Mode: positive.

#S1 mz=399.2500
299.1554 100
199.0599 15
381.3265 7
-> The ion is C18H40O7P+. A better scan would help confirm this. Much of the strong signal is not assigned to this ion. tR 1784 s.

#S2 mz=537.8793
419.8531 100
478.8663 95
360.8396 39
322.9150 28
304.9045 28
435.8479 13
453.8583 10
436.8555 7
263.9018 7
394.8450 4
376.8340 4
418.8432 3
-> Likely inorganic or metal-containing ion. Confidence 0.80. tR 1795 s.

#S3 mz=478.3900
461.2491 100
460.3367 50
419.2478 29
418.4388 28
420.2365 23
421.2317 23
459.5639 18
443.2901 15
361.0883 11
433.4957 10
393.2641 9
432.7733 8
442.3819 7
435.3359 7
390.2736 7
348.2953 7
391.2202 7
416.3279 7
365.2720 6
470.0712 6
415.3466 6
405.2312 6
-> Tentative composition C29H52NO4+. A better scan would help confirm this. tR 1803 s.

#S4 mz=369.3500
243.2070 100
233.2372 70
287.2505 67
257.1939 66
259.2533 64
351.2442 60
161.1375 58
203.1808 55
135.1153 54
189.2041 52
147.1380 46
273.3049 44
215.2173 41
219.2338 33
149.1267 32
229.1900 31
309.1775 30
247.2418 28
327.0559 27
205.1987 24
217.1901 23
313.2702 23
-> Tentative composition C27H45+. A better scan would help confirm this. tR 1804 s.

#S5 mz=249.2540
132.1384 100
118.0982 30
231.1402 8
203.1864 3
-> By mass alone: 132.1384 C7H18NO+. No formula scored well. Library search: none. tR 1814 s.

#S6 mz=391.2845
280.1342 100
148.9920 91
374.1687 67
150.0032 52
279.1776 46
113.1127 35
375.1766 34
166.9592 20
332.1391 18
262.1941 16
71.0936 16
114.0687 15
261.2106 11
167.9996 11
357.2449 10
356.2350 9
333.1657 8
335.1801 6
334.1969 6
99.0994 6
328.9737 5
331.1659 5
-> Tentative composition C24H39O4+. A better scan would help confirm this. Much of the strong signal is not assigned to this ion. tR 1819 s.

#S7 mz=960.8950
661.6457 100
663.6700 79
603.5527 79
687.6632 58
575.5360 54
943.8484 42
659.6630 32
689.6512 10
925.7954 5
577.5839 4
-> The ion is C61H118NO6+. tR 1820 s.

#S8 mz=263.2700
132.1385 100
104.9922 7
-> Tentative composition C14H35N2O2+. Confidence 0.74. tR 1831 s.
Peaks:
- 132.1385 C7H18NO+

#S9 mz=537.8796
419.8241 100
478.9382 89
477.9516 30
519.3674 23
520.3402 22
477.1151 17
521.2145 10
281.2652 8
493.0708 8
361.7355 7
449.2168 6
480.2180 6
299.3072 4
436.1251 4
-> Likely inorganic or metal-containing ion. A better scan would help confirm this. Confidence 0.78. tR 1855 s.

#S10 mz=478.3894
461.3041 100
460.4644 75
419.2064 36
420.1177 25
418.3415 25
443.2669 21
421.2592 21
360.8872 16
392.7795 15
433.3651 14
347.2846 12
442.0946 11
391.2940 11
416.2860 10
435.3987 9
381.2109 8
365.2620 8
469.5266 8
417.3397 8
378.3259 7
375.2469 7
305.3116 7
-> Tentative composition C29H52NO4+. A better scan would help confirm this. tR 1862 s.

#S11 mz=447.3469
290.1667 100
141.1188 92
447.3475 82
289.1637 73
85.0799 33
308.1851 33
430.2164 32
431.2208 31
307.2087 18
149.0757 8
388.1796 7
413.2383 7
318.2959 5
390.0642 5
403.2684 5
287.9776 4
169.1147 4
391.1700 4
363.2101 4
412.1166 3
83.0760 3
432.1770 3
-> Tentative composition C28H47O4+. A better scan would help confirm this. Much of the strong signal is not assigned to this ion. tR 1872 s.

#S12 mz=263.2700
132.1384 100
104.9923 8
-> Tentative composition C14H35N2O2+. Confidence 0.74. tR 1874 s.
Peaks:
- 132.1384 C7H18NO+

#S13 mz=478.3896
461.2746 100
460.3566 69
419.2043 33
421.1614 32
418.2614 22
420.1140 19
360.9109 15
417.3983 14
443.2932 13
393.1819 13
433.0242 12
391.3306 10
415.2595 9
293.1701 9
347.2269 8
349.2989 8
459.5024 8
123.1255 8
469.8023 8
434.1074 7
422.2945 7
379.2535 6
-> Tentative composition C29H52NO4+. tR 1889 s.

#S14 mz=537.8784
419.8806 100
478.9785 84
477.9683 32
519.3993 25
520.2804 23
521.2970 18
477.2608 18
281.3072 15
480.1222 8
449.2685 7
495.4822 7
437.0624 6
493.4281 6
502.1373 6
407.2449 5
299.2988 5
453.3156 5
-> Likely inorganic or metal-containing ion. A better scan would help confirm this. Confidence 0.78. tR 1894 s.

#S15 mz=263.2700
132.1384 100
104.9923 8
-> Tentative composition C14H35N2O2+. Confidence 0.74. tR 1899 s.
Peaks:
- 132.1384 C7H18NO+

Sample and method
Mass spectrometer: LTQ Velos ETD
Method: LC-MS/MS lipidomics, positive mode
Run type: pooled QC
Study: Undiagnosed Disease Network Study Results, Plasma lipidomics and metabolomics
